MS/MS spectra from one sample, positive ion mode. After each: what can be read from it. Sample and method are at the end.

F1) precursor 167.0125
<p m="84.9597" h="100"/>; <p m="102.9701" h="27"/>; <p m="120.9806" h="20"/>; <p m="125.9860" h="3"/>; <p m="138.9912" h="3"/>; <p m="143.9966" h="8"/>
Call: Reads as inorganic or metal-containing ion. Estimated probability 0.80. Eluted at 247 s.

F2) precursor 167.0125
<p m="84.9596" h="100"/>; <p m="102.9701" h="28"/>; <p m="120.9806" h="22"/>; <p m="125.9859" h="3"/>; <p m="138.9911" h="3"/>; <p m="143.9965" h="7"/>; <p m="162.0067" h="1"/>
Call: Reads as inorganic or metal-containing ion. Estimated probability 0.80. Eluted at 276 s.

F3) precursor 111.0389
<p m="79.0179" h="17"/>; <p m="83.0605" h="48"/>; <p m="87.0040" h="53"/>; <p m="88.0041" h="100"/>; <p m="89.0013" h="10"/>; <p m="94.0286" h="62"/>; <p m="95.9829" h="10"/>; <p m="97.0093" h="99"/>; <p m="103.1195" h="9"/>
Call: Unknown. Eluted at 270 s.

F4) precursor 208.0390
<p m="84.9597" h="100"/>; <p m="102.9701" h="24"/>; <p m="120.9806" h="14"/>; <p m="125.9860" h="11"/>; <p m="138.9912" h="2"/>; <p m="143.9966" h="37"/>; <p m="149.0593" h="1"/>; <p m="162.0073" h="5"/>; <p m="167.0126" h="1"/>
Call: Likely calcium adduct ion: CaC7H10N3O2+. Estimated probability 0.80. Eluted at 203 s.

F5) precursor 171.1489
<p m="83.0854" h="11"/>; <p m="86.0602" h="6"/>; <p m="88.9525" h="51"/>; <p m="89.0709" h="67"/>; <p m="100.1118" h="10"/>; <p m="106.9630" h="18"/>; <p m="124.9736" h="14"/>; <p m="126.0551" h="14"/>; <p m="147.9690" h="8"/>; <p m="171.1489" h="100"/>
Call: Likely formula C9H18N2O ([M+H]+, ion C9H19N2O+). Eluted at 185 s.

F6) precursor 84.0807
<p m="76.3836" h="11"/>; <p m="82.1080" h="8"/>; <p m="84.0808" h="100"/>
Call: Tentative composition C5H10N+. A better scan would help confirm this. Eluted at 312 s.

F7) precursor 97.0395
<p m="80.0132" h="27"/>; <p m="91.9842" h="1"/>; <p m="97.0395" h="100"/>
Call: Likely formula C4H4N2O ([M+H]+, ion C4H5N2O+). A better scan would help confirm this. Estimated probability 0.88. Eluted at 327 s.
Candidates for C4H4N2O [M+H]+, with the chance of each: Pyrimidone, Oc1ncccn1 (26%) | other (74%)
Fragment ions: 80.0132: C4H2NO+ loss of NH3 | 97.0395: C4H5N2O+ (precursor)

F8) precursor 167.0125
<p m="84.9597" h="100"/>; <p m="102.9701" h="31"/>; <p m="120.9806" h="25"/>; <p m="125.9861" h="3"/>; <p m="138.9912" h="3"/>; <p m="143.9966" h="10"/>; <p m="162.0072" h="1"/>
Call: Reads as inorganic or metal-containing ion. Estimated probability 0.80. Eluted at 310 s.

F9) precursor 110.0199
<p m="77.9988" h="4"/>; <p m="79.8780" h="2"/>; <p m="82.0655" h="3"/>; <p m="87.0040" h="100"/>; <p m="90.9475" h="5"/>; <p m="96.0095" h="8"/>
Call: Likely magnesium adduct ion: MgC2H4N3O+. Estimated probability 0.92. Eluted at 203 s.

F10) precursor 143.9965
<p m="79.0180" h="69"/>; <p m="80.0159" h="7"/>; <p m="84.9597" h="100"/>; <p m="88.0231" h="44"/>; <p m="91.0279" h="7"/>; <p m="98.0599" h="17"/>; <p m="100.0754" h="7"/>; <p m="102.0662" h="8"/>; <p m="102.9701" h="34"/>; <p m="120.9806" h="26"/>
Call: Likely calcium adduct ion: CaC3H6NO3+. Estimated probability 0.58. Eluted at 189 s.

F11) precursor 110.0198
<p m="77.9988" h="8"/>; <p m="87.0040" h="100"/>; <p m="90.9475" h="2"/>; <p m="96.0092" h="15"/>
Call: Likely magnesium adduct ion: MgC2H4N3O+. Estimated probability 0.92. Eluted at 227 s.

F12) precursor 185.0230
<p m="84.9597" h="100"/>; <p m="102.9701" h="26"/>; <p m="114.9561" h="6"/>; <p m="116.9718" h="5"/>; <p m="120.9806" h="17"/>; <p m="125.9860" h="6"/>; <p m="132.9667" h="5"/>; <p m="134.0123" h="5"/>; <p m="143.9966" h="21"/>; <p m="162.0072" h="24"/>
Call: Likely calcium adduct ion: CaC5H9N2O3+. Estimated probability 0.93. Eluted at 197 s.

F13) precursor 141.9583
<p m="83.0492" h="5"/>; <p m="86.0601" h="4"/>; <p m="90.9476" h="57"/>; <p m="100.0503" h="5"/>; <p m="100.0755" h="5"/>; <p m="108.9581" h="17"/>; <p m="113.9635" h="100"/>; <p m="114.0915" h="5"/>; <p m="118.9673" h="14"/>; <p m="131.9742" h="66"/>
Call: Reads as inorganic or metal-containing ion. Estimated probability 0.80. Eluted at 253 s.

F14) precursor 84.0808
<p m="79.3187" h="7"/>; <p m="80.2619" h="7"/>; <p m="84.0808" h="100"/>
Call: Tentative composition C5H10N+. A better scan would help confirm this. Eluted at 340 s.

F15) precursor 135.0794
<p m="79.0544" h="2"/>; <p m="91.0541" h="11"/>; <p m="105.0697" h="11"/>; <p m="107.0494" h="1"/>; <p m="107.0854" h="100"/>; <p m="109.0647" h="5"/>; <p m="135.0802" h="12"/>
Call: Likely formula C9H10O ([M+H]+, ion C9H11O+). Class: Benzene and substituted derivatives. Estimated probability 0.88. Eluted at 268 s.
Candidates for C9H10O [M+H]+, with the chance of each: 3,4-Dimethylbenzaldehyde, Cc1ccc(C=O)cc1C (15%) | 2,4-Dimethylbenzaldehyde, Cc1ccc(C=O)c(C)c1 (7%) | 3,5-Dimethylbenzaldehyde, Cc1cc(C)cc(C=O)c1 (4%) | other (74%)
Fragment ions: 91.0541: C7H7+ loss of C2H4O | 105.0697: C8H9+ loss of CH2O | 107.0854: C8H11+ loss of CO | 109.0647: C7H9O+ loss of C2H2 | 135.0802: C9H11O+ (precursor)

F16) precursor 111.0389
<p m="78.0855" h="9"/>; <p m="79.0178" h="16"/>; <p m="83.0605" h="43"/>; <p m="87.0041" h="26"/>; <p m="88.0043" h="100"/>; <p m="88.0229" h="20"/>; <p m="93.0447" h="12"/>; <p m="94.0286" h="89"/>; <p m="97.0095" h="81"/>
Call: Unknown. Eluted at 244 s.

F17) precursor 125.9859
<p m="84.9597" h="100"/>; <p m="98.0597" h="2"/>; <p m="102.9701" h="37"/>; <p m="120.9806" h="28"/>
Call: Likely calcium adduct ion: CaC3H4NO2+. Estimated probability 0.65. Eluted at 278 s.

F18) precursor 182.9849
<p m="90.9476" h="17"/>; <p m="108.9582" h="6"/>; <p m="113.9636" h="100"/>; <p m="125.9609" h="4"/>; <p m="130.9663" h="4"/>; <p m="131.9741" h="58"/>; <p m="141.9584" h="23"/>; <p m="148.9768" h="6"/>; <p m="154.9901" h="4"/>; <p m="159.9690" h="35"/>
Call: Reads as inorganic or metal-containing ion. Estimated probability 0.80. Eluted at 267 s.

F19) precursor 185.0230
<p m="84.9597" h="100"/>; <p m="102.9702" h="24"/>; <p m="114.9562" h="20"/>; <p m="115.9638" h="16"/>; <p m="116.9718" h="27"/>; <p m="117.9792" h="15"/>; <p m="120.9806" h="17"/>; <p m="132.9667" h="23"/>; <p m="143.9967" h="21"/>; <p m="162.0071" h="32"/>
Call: Reads as inorganic or metal-containing ion. Estimated probability 0.80. Eluted at 260 s.

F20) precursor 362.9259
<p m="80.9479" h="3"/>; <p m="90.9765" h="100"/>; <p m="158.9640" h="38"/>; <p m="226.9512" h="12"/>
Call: Likely salt cluster ion: C5H5O10Na6+. Estimated probability 0.94. Eluted at 285 s.

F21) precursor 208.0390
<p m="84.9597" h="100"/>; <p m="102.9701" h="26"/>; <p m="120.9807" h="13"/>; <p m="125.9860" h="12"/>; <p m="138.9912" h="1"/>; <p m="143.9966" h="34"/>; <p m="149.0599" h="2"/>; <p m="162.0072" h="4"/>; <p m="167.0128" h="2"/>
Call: Likely calcium adduct ion: CaC7H10N3O2+. Estimated probability 0.80. Eluted at 303 s.

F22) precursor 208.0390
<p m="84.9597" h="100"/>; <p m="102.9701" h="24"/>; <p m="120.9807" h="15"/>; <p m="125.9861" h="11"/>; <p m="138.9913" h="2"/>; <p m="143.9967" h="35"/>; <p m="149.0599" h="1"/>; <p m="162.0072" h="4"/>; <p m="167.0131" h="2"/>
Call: Likely calcium adduct ion: CaC7H10N3O2+. Estimated probability 0.80. Eluted at 234 s.

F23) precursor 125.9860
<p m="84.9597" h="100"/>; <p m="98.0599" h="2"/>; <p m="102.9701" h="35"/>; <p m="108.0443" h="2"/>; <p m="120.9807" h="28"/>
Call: Likely calcium adduct ion: CaC3H4NO2+. Estimated probability 0.65. Eluted at 224 s.

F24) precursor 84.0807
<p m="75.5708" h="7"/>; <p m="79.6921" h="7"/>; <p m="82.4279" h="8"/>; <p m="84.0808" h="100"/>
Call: Tentative composition C5H10N+. A better scan would help confirm this. Eluted at 334 s.

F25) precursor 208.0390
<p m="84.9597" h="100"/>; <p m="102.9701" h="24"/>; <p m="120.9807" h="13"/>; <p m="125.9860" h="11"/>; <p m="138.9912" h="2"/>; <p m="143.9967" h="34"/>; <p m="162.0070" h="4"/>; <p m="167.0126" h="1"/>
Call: Likely calcium adduct ion: CaC7H10N3O2+. Estimated probability 0.80. Eluted at 274 s.

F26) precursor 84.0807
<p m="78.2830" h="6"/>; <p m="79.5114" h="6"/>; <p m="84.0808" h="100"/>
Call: Tentative composition C5H10N+. A better scan would help confirm this. Eluted at 200 s.

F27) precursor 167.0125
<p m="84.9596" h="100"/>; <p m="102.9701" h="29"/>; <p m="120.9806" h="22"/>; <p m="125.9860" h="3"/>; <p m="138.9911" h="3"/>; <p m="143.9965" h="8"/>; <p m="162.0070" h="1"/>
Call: Reads as inorganic or metal-containing ion. Estimated probability 0.80. Eluted at 193 s.

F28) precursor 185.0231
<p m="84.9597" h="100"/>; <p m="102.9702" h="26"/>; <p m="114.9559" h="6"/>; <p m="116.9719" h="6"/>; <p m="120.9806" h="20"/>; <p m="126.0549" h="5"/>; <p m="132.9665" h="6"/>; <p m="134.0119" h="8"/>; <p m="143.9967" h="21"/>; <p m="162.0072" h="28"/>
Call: Likely calcium adduct ion: CaC5H9N2O3+. Estimated probability 0.93. Eluted at 221 s.

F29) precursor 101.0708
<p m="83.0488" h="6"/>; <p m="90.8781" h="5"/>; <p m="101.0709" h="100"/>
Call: Tentative composition C4H9N2O+. Possibly formed in the source. Eluted at 265 s.

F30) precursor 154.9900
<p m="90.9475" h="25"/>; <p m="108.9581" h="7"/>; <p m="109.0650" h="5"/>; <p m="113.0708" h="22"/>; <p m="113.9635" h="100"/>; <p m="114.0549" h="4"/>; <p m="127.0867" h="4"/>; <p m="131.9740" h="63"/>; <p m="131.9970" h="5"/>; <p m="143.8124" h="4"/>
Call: Reads as inorganic or metal-containing ion. Estimated probability 0.80. Eluted at 257 s.

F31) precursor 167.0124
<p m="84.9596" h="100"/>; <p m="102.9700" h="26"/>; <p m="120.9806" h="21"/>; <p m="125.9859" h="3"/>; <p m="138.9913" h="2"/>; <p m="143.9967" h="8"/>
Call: Reads as inorganic or metal-containing ion. Estimated probability 0.80. Eluted at 331 s.

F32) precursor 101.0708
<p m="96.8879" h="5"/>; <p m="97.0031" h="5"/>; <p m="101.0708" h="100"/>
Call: Tentative composition C4H9N2O+. A better scan would help confirm this. Eluted at 329 s.

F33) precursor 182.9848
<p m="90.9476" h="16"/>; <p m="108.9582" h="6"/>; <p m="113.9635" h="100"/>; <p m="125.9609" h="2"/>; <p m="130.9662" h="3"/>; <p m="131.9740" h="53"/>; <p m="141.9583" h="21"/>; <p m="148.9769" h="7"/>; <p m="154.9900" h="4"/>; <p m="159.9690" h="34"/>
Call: Reads as inorganic or metal-containing ion. Estimated probability 0.80. Eluted at 290 s.

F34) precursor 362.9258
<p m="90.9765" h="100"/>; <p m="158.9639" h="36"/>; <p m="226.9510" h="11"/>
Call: Likely salt cluster ion: C5H5O10Na6+. Estimated probability 0.94. Eluted at 333 s.

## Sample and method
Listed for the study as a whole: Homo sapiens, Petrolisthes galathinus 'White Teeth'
Mass spectrometer: Q Exactive
Run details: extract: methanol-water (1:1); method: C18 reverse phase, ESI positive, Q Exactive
Data set: phase2 1000 teeth
